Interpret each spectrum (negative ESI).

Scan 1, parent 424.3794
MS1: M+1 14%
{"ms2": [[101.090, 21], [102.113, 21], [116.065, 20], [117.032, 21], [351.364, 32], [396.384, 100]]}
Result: Ion formula probably C26H50NO3-. Retention 12.1 min. Energy setting: 30.

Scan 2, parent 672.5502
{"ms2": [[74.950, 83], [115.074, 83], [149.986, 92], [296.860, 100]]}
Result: Likely inorganic or metal-containing ion. (p = 0.65) The spectrum may be mixed. Retention 12.1 min. Energy setting: 30.

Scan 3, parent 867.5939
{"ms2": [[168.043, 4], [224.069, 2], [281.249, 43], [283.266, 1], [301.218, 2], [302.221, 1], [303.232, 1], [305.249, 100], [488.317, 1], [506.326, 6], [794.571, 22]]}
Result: Composition C48H85NO10P-; not identified further. Likely class: Glycerophospholipids. The selected precursor is its M+1 isotope peak. (p = 0.92). Retention 12.1 min. Energy setting: 30.

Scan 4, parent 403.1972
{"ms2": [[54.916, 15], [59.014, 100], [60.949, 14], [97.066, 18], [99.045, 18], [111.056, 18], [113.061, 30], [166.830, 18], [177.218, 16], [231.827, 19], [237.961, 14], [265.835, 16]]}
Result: Composition C19H31O9-; not identified further. A better scan would help confirm this. (p = 0.98) The spectrum may be mixed. Retention 12.2 min. Energy setting: 30.
Annotated peaks: 59.014 C2H3O2-; 97.066 C6H9O-; 99.045 C5H7O2-; 113.061 C6H9O2-

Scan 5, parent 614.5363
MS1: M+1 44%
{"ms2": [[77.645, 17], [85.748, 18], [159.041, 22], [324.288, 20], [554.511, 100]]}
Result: Ion formula probably C36H72NO6-. Retention 12.3 min. Energy setting: 30.

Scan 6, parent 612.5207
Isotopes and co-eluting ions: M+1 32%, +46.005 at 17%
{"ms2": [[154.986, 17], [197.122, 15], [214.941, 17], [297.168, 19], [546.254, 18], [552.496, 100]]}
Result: Ion formula probably C36H70NO6-. Retention 12.3 min. Energy setting: 30.

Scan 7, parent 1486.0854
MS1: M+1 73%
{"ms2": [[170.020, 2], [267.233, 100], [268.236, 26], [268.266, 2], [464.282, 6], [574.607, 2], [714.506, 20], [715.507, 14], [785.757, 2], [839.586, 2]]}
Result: Ion formula probably C82H155N2O16P2-. Another ion of the same compound would help confirm this. (p = 0.64). Retention 12.3 min. Energy setting: 30.
Annotated peaks: 267.233 C17H31O2-; 464.282 C29H38NO4-

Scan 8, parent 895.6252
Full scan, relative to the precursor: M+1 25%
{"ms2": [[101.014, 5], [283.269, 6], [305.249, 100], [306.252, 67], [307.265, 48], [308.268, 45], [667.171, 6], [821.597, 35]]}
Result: Lipid PC 40:5 (C48H86NO8P, [M+CH3COO]-); chains and positions are not fixed. The selected precursor is its M+1 isotope peak. (p = 0.92). Retention 12.5 min. Energy setting: 30.

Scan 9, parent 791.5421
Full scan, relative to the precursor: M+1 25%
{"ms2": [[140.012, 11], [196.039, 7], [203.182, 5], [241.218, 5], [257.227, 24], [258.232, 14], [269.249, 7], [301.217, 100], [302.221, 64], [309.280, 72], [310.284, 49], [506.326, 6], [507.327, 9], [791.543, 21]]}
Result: A weak lead: PE 40:6, C45H78NO8P, [M-H]-. The selected precursor is its M+1 isotope peak. (p = 0.52). Retention 12.5 min. Energy setting: 30.

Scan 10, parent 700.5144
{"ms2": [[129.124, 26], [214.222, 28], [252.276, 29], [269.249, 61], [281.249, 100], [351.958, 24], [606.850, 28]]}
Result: No confident match or formula. The spectrum may be mixed. Retention 12.5 min. Energy setting: 30.

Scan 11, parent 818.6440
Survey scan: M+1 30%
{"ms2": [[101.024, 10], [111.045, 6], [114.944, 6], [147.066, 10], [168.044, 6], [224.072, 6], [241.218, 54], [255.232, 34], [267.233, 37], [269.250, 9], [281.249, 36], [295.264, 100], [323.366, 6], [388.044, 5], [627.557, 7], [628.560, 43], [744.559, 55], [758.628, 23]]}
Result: No confident match or formula. Retention 12.6 min. Energy setting: 30.

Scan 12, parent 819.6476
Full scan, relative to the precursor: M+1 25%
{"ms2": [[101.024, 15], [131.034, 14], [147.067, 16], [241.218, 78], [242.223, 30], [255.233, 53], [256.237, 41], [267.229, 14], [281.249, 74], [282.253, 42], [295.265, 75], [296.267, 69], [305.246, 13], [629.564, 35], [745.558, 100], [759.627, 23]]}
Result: Neutral losses: C2H4O2 to 759.627. Retention 12.6 min. Energy setting: 30.

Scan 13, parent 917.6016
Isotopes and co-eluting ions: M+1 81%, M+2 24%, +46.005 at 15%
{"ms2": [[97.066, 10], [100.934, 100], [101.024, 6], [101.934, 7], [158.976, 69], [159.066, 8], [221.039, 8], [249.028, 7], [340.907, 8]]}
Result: No confident match or formula. Retention 12.6 min. Energy setting: 30.

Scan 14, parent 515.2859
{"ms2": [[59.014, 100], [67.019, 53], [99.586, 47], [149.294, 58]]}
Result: Ion formula probably C26H43O10-. Another ion of the same compound would help confirm this. (p = 0.67) The spectrum may be mixed. Retention 12.7 min. Energy setting: 30.
Annotated peaks: 59.014 C2H3O2-; 67.019 C4H3O-

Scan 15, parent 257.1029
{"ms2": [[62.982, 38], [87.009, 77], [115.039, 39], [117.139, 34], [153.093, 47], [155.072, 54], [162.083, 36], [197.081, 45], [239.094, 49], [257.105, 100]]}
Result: Ion formula probably C12H17O6-. (p = 0.88) The spectrum may be mixed. Retention 12.8 min. Energy setting: 30.
Annotated peaks: 87.009 C3H3O3-; 115.039 C5H7O3-; 155.072 C8H11O3-; 197.081 C10H13O4- (C2H4O2 lost); 257.105 C12H17O6- precursor

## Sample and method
Species: Caenorhabditis elegans
Instrument: Thermo Orbitrap ID-X Tribrid
Study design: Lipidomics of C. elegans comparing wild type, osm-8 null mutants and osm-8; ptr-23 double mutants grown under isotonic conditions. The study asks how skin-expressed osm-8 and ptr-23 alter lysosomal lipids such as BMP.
Medium: NGM plates with OP50, 51 mM NaCl
Time: day 1 adult
Material: whole worms (day 1 adults)
Method: negative mode lipidomics, C18
Genotype: wild type
Study: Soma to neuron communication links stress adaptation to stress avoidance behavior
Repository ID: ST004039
